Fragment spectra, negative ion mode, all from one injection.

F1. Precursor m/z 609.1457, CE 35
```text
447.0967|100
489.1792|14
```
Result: Composition C27H29O16-; not identified further. A better scan would help confirm this. RT 2165 s.

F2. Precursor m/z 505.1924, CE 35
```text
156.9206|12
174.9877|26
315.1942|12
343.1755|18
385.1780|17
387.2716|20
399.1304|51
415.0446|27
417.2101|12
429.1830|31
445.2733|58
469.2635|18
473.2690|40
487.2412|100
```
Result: Ion formula probably C22H33O13-. Much of the strong signal is not assigned to this ion. RT 2166 s.

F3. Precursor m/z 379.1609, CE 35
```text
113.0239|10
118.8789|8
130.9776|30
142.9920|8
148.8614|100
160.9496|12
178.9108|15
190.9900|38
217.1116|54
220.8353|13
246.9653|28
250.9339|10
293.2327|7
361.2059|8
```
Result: Ion formula probably C16H27O10-. Much of the strong signal is not assigned to this ion. RT 2178 s.

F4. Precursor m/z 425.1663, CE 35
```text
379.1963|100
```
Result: Ion formula probably C17H29O12-. A better scan would help confirm this. Much of the strong signal is not assigned to this ion. RT 2192 s.

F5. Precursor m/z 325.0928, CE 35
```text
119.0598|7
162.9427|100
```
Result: Ion formula probably C15H17O8-. A better scan would help confirm this. Much of the strong signal is not assigned to this ion. RT 2201 s.

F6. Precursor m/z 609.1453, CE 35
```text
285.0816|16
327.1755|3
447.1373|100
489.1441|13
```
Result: Composition C27H29O16-; not identified further. RT 2203 s.

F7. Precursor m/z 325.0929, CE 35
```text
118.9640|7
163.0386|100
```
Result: Ion formula probably C15H17O8-. A better scan would help confirm this. RT 2203 s.

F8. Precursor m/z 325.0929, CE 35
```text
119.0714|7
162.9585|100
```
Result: Ion formula probably C15H17O8-. A better scan would help confirm this. Much of the strong signal is not assigned to this ion. RT 2204 s.

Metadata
Listed for the study as a whole: Petroselinum crispum, blank sample
Mass spectrometer: LTQ-FT (Thermo Fisher Scientific)
Sample: cultivar: Paramount; treatment: greenhouse grown, 15N labeled; tissue: shoot
Project: LC-MS analysis of parsley
Accession: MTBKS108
